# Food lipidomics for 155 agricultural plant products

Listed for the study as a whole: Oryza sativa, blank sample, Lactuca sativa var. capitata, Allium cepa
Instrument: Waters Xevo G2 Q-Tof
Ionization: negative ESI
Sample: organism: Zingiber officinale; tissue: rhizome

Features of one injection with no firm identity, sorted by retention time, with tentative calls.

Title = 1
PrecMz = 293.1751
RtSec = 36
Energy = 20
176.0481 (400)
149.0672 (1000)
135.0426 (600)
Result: Tentative composition C17H25O4-. This scan alone may not settle the call. Much of the strong signal is not assigned to this ion.

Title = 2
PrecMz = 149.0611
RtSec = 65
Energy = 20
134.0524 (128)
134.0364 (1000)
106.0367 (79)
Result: Ion formula C9H9O2-; adduct and structure open. May be an in-source fragment.

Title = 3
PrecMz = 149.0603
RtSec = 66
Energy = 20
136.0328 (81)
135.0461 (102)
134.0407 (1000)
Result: C9H9O2-; most likely C9H10O2 as [M-H]-. No structure assigned. Much of the strong signal is not assigned to this ion.

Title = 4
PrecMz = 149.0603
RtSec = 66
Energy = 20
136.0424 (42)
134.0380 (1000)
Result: C9H9O2-; most likely C9H10O2 as [M-H]-. No structure assigned. This scan alone may not settle the call.

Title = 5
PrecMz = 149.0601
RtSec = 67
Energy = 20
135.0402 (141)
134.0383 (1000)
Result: Ion formula C9H9O2-; adduct and structure open. May be an in-source fragment.

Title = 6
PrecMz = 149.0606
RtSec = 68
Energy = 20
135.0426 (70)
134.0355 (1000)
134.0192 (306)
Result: Tentative composition C9H9O2-. May be an in-source fragment.

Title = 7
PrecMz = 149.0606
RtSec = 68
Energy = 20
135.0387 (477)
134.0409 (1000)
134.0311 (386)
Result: C9H9O2-; most likely C9H10O2 as [M-H]-. No structure assigned. Much of the strong signal is not assigned to this ion.

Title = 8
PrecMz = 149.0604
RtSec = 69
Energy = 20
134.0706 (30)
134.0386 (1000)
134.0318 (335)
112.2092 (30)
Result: Ion formula C9H9O2-; adduct and structure open. May be an in-source fragment.

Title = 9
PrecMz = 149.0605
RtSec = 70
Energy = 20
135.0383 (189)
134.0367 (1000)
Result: Ion formula C9H9O2-; adduct and structure open. May be an in-source fragment.

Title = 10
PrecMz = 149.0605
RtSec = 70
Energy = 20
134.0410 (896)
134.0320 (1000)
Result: Tentative composition C9H9O2-. This scan alone may not settle the call. Much of the strong signal is not assigned to this ion.

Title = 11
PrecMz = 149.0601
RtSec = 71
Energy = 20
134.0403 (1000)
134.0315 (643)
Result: Tentative composition C9H9O2-. This scan alone may not settle the call. Much of the strong signal is not assigned to this ion.

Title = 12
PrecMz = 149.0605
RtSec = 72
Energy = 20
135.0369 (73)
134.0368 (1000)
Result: Ion formula C9H9O2-; adduct and structure open. May be an in-source fragment.

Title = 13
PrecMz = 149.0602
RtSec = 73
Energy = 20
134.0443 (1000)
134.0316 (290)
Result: Tentative composition C9H9O2-. This scan alone may not settle the call. Much of the strong signal is not assigned to this ion.

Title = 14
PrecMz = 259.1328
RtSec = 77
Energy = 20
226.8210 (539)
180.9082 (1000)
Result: Tentative composition C16H19O3-. May be an in-source fragment. Much of the strong signal is not assigned to this ion.

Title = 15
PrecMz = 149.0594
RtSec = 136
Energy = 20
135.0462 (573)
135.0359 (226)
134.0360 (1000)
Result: Tentative composition C9H9O2-.
Assigned peaks: 135.0462 C8H7O2- loss of CH2
Candidates for C9H10O2 [M-H]-, with the chance of each: 2-Methoxy-4-vinylphenol, C=Cc1ccc(O)c(OC)c1 (10%); none of these (90%)

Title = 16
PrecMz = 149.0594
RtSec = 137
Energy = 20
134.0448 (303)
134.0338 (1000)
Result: Ion formula C9H9O2-; adduct and structure open. This scan alone may not settle the call. Much of the strong signal is not assigned to this ion.

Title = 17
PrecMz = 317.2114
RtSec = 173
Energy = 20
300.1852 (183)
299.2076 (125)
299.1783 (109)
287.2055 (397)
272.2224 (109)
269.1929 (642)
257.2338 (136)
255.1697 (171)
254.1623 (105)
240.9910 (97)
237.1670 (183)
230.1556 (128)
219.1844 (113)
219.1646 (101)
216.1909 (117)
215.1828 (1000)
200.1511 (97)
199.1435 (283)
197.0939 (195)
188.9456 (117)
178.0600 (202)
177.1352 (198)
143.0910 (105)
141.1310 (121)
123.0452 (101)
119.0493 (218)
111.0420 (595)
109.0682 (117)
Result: Tentative composition C20H29O3-. Much of the strong signal is not assigned to this ion.

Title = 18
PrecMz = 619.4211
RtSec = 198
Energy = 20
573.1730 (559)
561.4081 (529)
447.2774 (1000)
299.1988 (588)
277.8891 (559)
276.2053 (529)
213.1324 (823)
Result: Tentative composition C36H59O8-. This scan alone may not settle the call.

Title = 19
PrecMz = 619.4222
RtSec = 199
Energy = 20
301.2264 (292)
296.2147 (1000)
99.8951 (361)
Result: Tentative composition C36H59O8-. This scan alone may not settle the call.
